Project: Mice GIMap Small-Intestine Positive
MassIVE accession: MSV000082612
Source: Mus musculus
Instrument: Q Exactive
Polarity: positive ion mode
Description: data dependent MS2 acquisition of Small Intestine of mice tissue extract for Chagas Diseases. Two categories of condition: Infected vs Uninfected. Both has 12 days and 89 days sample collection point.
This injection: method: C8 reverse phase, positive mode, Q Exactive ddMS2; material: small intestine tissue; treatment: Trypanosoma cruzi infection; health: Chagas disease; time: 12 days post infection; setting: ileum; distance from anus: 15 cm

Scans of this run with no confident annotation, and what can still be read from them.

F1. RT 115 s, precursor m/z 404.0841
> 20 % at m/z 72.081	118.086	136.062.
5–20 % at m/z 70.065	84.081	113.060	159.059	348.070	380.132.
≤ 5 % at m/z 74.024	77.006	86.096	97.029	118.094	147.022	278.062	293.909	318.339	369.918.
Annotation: Formula candidates: C17H18N5O3S2+ (score 0.51, explains 81%). The first would be C17H17N5O3S2 as [M+H]+. If C17H18N5O3S2+: main product ions: 159.059 C6H11N2OS+, 136.062 C5H6N5+, 118.086 C5H12NO2+, 113.060 C6H9O2+, 86.096 C5H12N+, 84.081 C5H10N+, 72.081 C4H10N+, 70.065 C4H8N+.

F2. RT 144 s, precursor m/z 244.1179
> 20 % at m/z 56.050 [C3H6N+]	70.065 [C4H8N+]	84.044 [C4H6NO+]	84.081 [C5H10N+]	86.097 [C5H12N+]	96.081 [C6H10N+]	112.050	124.076 [C7H10NO+]	156.102 [C8H14NO2+ (C3H4O3 lost)]	170.081 [C8H12NO3+ (C3H6O2 lost)]	172.087	173.091	198.113 [C10H16NO3+ (CH2O2 lost)]	199.070	202.108 [C9H16NO4+ (C2H2O lost)]	217.080	226.180	244.118 [precursor].
5–20 % at m/z 72.081 [C4H10N+]	81.070 [C6H9+]	86.006	95.086 [C7H11+]	116.071 [C5H10NO2+]	142.086 [C7H12NO2+]	145.050 [C6H9O4+ (C5H9NO lost)]	171.077	201.086	216.077.
Annotation: Tentative composition C11H18NO5+.
Chance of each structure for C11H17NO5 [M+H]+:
- 10% CC(C)C(NC(=O)CC=CCC(=O)O)C(=O)O (in silico)
- 3% 2-(3-methylbut-2-enoylamino)hexanedioic acid, CC(C)=CC(=O)NC(CCCC(=O)O)C(=O)O
- 87% none of these

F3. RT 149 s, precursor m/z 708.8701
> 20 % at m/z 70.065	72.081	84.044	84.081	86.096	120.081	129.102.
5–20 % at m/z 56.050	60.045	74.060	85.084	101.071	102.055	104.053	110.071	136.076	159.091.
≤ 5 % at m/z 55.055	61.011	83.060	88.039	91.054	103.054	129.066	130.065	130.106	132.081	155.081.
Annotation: Low-mass fragments fit 159.091 C10H11N2+, 136.076 C8H10NO+, 129.102 C6H13N2O+, 120.081 C8H10N+, 110.071 C5H8N3+, 102.055 C4H8NO2+, 101.071 C4H9N2O+, 86.096 C5H12N+, 84.081 C5H10N+, 84.044 C4H6NO+, 74.060 C3H8NO+, 72.081 C4H10N+, 70.065 C4H8N+, 60.045 C2H6NO+, 56.050 C3H6N+. Commonly read as 120.081 (phenylalanine immonium), 110.071 (histidine immonium), 86.096 (leucine or isoleucine immonium), though other structures fit.

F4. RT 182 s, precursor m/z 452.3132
> 20 % at m/z 84.081 [C5H10N+]	85.028 [C4H5O2+]	280.300 [C19H38N+]	298.310 [C19H40NO+]	434.303 [C22H45NO5P+ (H2O lost)]	452.313 [precursor].
5–20 % at m/z 55.055 [C4H7+]	56.050 [C3H6N+]	57.070 [C4H9+]	58.065 [C3H8N+]	67.054 [C5H7+]	69.070 [C5H9+]	81.070 [C6H9+]	83.085 [C6H11+]	98.984 [H4O4P+]	155.010 [C3H8O5P+]	378.277 [C19H41NO4P+ (C3H6O2 lost)].
≤ 5 % at m/z 57.034	60.081 [C3H10N+]	71.086	74.060	95.086 [C7H11+]	97.101 [C7H13+]	98.096	125.000	142.027.
Annotation: Tentatively the lipid LPE O-17:1 (C22H46NO6P, [M+H]+).

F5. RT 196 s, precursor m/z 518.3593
> 20 % at m/z 104.107 [C5H14NO+]	457.305 [C23H47NaO5P+ (C2H7NO lost)]	475.316 [C23H49NaO6P+ (C2H5N lost)]	518.360 [precursor].
5–20 % at m/z 86.096 [C5H12N+]	120.966	145.998 [C2H6NNaO3P+]	395.349 [C23H48NaO3+]	459.238.
≤ 5 % at m/z 72.081 [C4H10N+]	146.982	464.271	500.348.
Annotation: Tentatively the lipid LPE O-20:0 (C25H54NO6P, [M+Na]+).

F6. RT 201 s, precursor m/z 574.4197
> 20 % at m/z 86.096 [C5H12N+]	104.107 [C5H14NO+]	515.349 [C26H53NaO6P+ (C3H9N lost)]	574.422 [precursor].
5–20 % at m/z 60.081 [C3H10N+]	146.982 [C2H5NaO4P+].
≤ 5 % at m/z 71.073.
Annotation: Tentatively the lipid LPC O-21:0 (C29H62NO6P, [M+Na]+).

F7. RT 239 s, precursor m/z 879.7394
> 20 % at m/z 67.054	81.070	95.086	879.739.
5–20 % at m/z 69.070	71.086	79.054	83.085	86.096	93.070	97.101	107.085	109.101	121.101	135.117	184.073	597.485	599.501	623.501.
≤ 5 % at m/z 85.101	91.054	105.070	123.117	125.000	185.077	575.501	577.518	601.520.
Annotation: Low-mass fragments fit 135.117 C10H15+, 123.117 C9H15+, 121.101 C9H13+, 109.101 C8H13+, 107.085 C8H11+, 105.070 C8H9+, 97.101 C7H13+, 95.086 C7H11+, 93.070 C7H9+, 91.054 C7H7+, 86.096 C5H12N+, 85.101 C6H13+, 83.085 C6H11+, 81.070 C6H9+, 79.054 C6H7+, 71.086 C5H11+, 69.070 C5H9+, 67.054 C5H7+. Commonly read as 91.054 (benzyl or tropylium), though other structures fit.

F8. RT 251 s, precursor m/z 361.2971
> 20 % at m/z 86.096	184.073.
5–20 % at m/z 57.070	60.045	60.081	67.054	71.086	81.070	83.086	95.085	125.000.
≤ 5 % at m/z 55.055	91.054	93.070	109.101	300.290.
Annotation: Low-mass fragments fit 95.085 C7H11+, 86.096 C5H12N+, 83.086 C6H11+, 81.070 C6H9+, 71.086 C5H11+, 67.054 C5H7+, 60.081 C3H10N+, 60.045 C2H6NO+, 57.070 C4H9+.

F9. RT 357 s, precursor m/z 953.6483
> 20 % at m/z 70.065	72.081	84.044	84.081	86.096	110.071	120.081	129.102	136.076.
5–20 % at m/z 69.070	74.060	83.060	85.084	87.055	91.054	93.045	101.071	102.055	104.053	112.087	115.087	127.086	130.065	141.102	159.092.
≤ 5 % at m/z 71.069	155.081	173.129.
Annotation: Low-mass fragments fit 159.092 C10H11N2+, 141.102 C7H13N2O+, 136.076 C8H10NO+, 130.065 C9H8N+, 129.102 C6H13N2O+, 127.086 C6H11N2O+, 120.081 C8H10N+, 115.087 C5H11N2O+, 112.087 C5H10N3+, 110.071 C5H8N3+, 102.055 C4H8NO2+, 101.071 C4H9N2O+, 93.045 C5H5N2+, 91.054 C7H7+, 87.055 C3H7N2O+, 86.096 C5H12N+, 84.081 C5H10N+, 84.044 C4H6NO+, 83.060 C4H7N2+, 74.060 C3H8NO+, 72.081 C4H10N+, 70.065 C4H8N+, 69.070 C5H9+. Commonly read as 136.076 (tyrosine immonium), 120.081 (phenylalanine immonium), 110.071 (histidine immonium), though other structures fit.

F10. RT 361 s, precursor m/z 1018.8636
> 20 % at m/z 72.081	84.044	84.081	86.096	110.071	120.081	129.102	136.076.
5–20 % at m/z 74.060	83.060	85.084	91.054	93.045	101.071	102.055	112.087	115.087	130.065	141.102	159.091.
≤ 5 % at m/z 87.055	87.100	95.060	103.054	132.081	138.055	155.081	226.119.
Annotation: Low-mass fragments fit 159.091 C10H11N2+, 141.102 C7H13N2O+, 136.076 C8H10NO+, 130.065 C9H8N+, 129.102 C6H13N2O+, 120.081 C8H10N+, 115.087 C5H11N2O+, 112.087 C5H10N3+, 110.071 C5H8N3+, 102.055 C4H8NO2+, 101.071 C4H9N2O+, 93.045 C5H5N2+, 91.054 C7H7+, 86.096 C5H12N+, 84.081 C5H10N+, 84.044 C4H6NO+, 83.060 C4H7N2+, 74.060 C3H8NO+, 72.081 C4H10N+. Commonly read as 136.076 (tyrosine immonium), 120.081 (phenylalanine immonium), 110.071 (histidine immonium), though other structures fit.

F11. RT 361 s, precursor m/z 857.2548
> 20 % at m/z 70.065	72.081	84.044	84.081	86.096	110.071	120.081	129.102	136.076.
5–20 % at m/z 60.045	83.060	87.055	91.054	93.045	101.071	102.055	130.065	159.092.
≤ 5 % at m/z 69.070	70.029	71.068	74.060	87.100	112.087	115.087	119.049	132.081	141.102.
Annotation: Low-mass fragments fit 159.092 C10H11N2+, 136.076 C8H10NO+, 130.065 C9H8N+, 129.102 C6H13N2O+, 120.081 C8H10N+, 110.071 C5H8N3+, 102.055 C4H8NO2+, 101.071 C4H9N2O+, 93.045 C5H5N2+, 91.054 C7H7+, 87.055 C3H7N2O+, 86.096 C5H12N+, 84.081 C5H10N+, 84.044 C4H6NO+, 83.060 C4H7N2+, 72.081 C4H10N+, 70.065 C4H8N+, 60.045 C2H6NO+. Commonly read as 136.076 (tyrosine immonium), 120.081 (phenylalanine immonium), 110.071 (histidine immonium), though other structures fit.

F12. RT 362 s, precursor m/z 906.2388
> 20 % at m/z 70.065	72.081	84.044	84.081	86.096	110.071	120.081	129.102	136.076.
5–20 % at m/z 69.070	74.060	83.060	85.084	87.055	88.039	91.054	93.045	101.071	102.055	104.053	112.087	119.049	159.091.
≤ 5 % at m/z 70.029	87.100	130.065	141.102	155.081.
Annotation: Low-mass fragments fit 159.091 C10H11N2+, 136.076 C8H10NO+, 129.102 C6H13N2O+, 120.081 C8H10N+, 112.087 C5H10N3+, 110.071 C5H8N3+, 102.055 C4H8NO2+, 101.071 C4H9N2O+, 93.045 C5H5N2+, 91.054 C7H7+, 88.039 C3H6NO2+, 87.055 C3H7N2O+, 86.096 C5H12N+, 84.081 C5H10N+, 84.044 C4H6NO+, 83.060 C4H7N2+, 74.060 C3H8NO+, 72.081 C4H10N+, 70.065 C4H8N+, 69.070 C5H9+. Commonly read as 136.076 (tyrosine immonium), 120.081 (phenylalanine immonium), 110.071 (histidine immonium), though other structures fit.

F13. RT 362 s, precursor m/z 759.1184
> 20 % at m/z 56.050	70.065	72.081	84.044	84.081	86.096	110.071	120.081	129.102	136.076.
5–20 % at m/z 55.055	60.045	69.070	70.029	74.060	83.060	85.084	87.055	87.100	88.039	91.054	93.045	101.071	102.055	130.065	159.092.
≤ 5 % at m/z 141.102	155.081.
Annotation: Low-mass fragments fit 159.092 C10H11N2+, 136.076 C8H10NO+, 130.065 C9H8N+, 129.102 C6H13N2O+, 120.081 C8H10N+, 110.071 C5H8N3+, 102.055 C4H8NO2+, 101.071 C4H9N2O+, 93.045 C5H5N2+, 91.054 C7H7+, 88.039 C3H6NO2+, 87.055 C3H7N2O+, 86.096 C5H12N+, 84.081 C5H10N+, 84.044 C4H6NO+, 83.060 C4H7N2+, 74.060 C3H8NO+, 72.081 C4H10N+, 70.065 C4H8N+, 70.029 C3H4NO+, 69.070 C5H9+, 60.045 C2H6NO+, 56.050 C3H6N+, 55.055 C4H7+. Commonly read as 136.076 (tyrosine immonium), 120.081 (phenylalanine immonium), 110.071 (histidine immonium), though other structures fit.

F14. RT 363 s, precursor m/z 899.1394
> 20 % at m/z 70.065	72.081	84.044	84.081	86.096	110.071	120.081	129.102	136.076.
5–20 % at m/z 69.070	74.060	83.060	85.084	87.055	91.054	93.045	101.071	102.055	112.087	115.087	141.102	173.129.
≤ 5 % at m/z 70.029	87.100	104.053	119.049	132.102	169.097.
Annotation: Low-mass fragments fit 173.129 C8H17N2O2+, 141.102 C7H13N2O+, 136.076 C8H10NO+, 129.102 C6H13N2O+, 120.081 C8H10N+, 115.087 C5H11N2O+, 112.087 C5H10N3+, 110.071 C5H8N3+, 102.055 C4H8NO2+, 101.071 C4H9N2O+, 93.045 C5H5N2+, 91.054 C7H7+, 87.055 C3H7N2O+, 86.096 C5H12N+, 84.081 C5H10N+, 84.044 C4H6NO+, 83.060 C4H7N2+, 74.060 C3H8NO+, 72.081 C4H10N+, 70.065 C4H8N+, 69.070 C5H9+. Commonly read as 136.076 (tyrosine immonium), 120.081 (phenylalanine immonium), 110.071 (histidine immonium), though other structures fit.

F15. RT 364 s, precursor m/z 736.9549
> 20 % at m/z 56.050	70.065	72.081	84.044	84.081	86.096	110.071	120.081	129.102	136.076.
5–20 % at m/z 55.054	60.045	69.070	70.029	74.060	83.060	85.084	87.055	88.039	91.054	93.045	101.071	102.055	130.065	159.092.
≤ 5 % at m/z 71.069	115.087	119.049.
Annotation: Low-mass fragments fit 159.092 C10H11N2+, 136.076 C8H10NO+, 130.065 C9H8N+, 129.102 C6H13N2O+, 120.081 C8H10N+, 110.071 C5H8N3+, 102.055 C4H8NO2+, 101.071 C4H9N2O+, 93.045 C5H5N2+, 91.054 C7H7+, 88.039 C3H6NO2+, 87.055 C3H7N2O+, 86.096 C5H12N+, 84.081 C5H10N+, 84.044 C4H6NO+, 83.060 C4H7N2+, 74.060 C3H8NO+, 72.081 C4H10N+, 70.065 C4H8N+, 70.029 C3H4NO+, 69.070 C5H9+, 60.045 C2H6NO+, 56.050 C3H6N+, 55.054 C4H7+. Commonly read as 136.076 (tyrosine immonium), 120.081 (phenylalanine immonium), 110.071 (histidine immonium), though other structures fit.
